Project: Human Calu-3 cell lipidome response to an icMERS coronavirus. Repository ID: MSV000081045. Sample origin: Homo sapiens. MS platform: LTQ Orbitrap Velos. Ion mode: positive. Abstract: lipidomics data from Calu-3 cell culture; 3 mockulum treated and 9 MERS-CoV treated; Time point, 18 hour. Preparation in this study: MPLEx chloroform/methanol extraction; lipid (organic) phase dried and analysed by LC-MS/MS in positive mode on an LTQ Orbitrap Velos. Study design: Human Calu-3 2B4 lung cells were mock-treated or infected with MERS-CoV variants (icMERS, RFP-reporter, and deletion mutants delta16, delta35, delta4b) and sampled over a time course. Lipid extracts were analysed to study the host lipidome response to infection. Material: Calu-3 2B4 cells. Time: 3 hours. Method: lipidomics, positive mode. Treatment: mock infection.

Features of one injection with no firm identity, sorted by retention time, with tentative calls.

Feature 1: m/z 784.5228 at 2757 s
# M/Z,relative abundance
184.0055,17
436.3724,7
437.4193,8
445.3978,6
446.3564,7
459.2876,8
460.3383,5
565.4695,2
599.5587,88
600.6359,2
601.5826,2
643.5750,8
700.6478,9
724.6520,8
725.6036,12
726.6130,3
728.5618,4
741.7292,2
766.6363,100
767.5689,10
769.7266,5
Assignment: Ion formula probably C48H70N3O6+. This ion alone may not settle the call. Much of the strong signal is not assigned to this ion.

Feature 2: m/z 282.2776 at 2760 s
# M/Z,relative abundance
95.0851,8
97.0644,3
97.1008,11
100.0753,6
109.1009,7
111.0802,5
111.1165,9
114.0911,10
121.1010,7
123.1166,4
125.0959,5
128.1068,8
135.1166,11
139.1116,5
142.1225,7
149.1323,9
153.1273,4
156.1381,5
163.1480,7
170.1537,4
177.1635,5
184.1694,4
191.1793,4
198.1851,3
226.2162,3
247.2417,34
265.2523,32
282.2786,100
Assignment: A weak lead: FA 18:1 amide, C18H35NO, [M+H]+.
Peak assignments: m/z 95.0851 C7H11+ | m/z 97.0644 C6H9O+ | m/z 97.1008 C7H13+ | m/z 100.0753 C5H10NO+ | m/z 109.1009 C8H13+ | m/z 111.0802 C7H11O+ | m/z 111.1165 C8H15+ | m/z 114.0911 C6H12NO+ | m/z 121.1010 C9H13+ | m/z 123.1166 C9H15+ | m/z 125.0959 C8H13O+ | m/z 128.1068 C7H14NO+ | m/z 135.1166 C10H15+ | m/z 139.1116 C9H15O+ | m/z 142.1225 C8H16NO+ | m/z 149.1323 C11H17+ | m/z 153.1273 C10H17O+ | m/z 156.1381 C9H18NO+ | m/z 170.1537 C10H20NO+ | m/z 184.1694 C11H22NO+ | m/z 198.1851 C12H24NO+ | m/z 226.2162 C14H28NO+ | m/z 247.2417 C18H31+ | m/z 265.2523 C18H33O+ | m/z 282.2786 C18H36NO+ (precursor)

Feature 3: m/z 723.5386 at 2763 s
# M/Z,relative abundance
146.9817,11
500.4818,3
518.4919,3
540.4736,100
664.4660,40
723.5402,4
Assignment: A weak lead: SM 34:2;O2, C39H77N2O6P, [M+Na]+.
Peak assignments: m/z 146.9817 C2H5NaO4P+ | m/z 540.4736 C34H63NNaO2+ | m/z 664.4660 C36H68NNaO6P+ | m/z 723.5402 C39H77N2NaO6P+ (precursor)

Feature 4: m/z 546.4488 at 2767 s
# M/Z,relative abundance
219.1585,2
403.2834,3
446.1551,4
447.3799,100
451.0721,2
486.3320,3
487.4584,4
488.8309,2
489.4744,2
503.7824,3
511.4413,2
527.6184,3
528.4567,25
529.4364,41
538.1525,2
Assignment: Ion formula probably C34H60NO4+. This scan alone may not settle the call.

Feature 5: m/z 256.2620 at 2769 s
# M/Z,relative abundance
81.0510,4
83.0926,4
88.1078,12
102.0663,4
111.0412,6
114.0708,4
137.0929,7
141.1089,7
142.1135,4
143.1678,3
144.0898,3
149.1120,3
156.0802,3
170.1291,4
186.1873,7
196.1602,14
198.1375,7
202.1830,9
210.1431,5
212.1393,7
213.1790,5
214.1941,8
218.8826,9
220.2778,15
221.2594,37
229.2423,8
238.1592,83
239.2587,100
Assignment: Ion formula probably C16H34NO+. Much of the strong signal is not assigned to this ion.

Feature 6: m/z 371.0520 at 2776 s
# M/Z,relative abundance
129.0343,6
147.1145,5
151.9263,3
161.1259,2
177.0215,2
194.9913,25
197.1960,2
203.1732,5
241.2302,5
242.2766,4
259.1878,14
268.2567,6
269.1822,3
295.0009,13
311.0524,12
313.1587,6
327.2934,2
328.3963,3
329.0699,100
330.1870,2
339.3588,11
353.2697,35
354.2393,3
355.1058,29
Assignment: Reads as metal adduct ion. This scan alone may not settle the call.

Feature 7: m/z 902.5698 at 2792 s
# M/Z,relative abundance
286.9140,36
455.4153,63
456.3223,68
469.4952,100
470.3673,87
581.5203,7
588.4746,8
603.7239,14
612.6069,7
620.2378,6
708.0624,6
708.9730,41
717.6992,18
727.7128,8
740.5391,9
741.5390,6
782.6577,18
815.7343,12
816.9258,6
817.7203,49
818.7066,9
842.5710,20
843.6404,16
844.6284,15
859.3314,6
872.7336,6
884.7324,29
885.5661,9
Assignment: Ion formula probably C47H85NO13P+. This ion alone may not settle the call.

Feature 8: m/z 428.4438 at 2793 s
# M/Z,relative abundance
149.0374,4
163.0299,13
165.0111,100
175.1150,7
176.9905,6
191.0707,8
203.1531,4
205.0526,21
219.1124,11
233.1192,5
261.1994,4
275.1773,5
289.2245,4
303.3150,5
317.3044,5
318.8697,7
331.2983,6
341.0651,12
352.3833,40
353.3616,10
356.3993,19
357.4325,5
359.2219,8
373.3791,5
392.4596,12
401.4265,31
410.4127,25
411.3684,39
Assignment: Ion formula probably C27H58NO2+. This scan alone may not settle the call.

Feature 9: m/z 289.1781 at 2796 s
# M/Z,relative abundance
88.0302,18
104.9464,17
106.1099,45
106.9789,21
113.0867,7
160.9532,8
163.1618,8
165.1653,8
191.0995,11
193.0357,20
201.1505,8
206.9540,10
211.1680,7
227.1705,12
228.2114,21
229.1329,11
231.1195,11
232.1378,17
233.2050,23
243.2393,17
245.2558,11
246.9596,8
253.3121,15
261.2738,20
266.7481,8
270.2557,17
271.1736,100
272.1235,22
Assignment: Ion formula probably C18H25O3+. Much of the strong signal is not assigned to this ion.

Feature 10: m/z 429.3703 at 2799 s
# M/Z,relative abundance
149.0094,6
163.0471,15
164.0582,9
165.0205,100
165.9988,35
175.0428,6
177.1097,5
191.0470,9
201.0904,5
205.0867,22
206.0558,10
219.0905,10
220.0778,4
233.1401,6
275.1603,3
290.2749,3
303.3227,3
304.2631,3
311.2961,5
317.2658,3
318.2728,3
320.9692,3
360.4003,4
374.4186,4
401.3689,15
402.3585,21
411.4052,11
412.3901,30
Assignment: Composition C29H49O2+; not identified further. This scan alone may not settle the call. Much of the strong signal is not assigned to this ion.

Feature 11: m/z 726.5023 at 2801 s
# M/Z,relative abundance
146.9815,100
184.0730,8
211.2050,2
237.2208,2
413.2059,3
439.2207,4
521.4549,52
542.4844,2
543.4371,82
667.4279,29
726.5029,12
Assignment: C38H74NNaO8P+; most likely C38H74NO8P as [M+Na]+. No structure assigned.
Peak assignments: m/z 146.9815 C2H5NaO4P+ | m/z 543.4371 C33H60NaO4+ | m/z 667.4279 C35H65NaO8P+ | m/z 726.5029 C38H74NNaO8P+ (precursor)

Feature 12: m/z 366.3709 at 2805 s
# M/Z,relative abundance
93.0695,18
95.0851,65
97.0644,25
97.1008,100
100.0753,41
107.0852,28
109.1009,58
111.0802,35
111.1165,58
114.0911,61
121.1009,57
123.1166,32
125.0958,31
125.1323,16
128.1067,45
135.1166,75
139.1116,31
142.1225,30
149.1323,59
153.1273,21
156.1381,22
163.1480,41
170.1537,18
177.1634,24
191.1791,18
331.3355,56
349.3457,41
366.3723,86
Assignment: A weak lead: FA 24:1 amide, C24H47NO, [M+H]+.
Peak assignments: m/z 93.0695 C7H9+ | m/z 95.0851 C7H11+ | m/z 97.0644 C6H9O+ | m/z 97.1008 C7H13+ | m/z 100.0753 C5H10NO+ | m/z 107.0852 C8H11+ | m/z 109.1009 C8H13+ | m/z 111.0802 C7H11O+ | m/z 111.1165 C8H15+ | m/z 114.0911 C6H12NO+ | m/z 121.1009 C9H13+ | m/z 123.1166 C9H15+ | m/z 125.0958 C8H13O+ | m/z 125.1323 C9H17+ | m/z 128.1067 C7H14NO+ | m/z 135.1166 C10H15+ | m/z 139.1116 C9H15O+ | m/z 142.1225 C8H16NO+ | m/z 149.1323 C11H17+ | m/z 153.1273 C10H17O+ | m/z 156.1381 C9H18NO+ | m/z 163.1480 C12H19+ | m/z 170.1537 C10H20NO+ | m/z 177.1634 C13H21+ | m/z 191.1791 C14H23+ | m/z 331.3355 C24H43+ | m/z 349.3457 C24H45O+ | m/z 366.3723 C24H48NO+ (precursor)

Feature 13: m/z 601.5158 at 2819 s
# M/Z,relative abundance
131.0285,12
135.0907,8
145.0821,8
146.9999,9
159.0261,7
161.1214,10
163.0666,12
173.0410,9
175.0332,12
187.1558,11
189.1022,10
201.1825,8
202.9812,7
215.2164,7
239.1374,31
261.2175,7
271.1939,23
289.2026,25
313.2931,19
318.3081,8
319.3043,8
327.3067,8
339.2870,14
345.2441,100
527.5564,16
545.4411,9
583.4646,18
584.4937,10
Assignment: Ion formula probably C39H69O4+.

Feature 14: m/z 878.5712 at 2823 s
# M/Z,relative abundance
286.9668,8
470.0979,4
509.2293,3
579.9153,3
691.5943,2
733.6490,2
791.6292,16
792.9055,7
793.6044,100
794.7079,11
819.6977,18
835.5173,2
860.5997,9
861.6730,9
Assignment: Ion formula probably C45H85NO13P+. This ion alone may not settle the call.

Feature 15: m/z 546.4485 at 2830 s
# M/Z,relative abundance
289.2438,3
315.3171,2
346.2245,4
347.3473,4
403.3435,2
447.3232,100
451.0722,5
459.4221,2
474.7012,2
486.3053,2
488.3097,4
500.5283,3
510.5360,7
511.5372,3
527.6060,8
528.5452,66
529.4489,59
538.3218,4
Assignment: Ion formula probably C34H60NO4+. This scan alone may not settle the call. Much of the strong signal is not assigned to this ion.
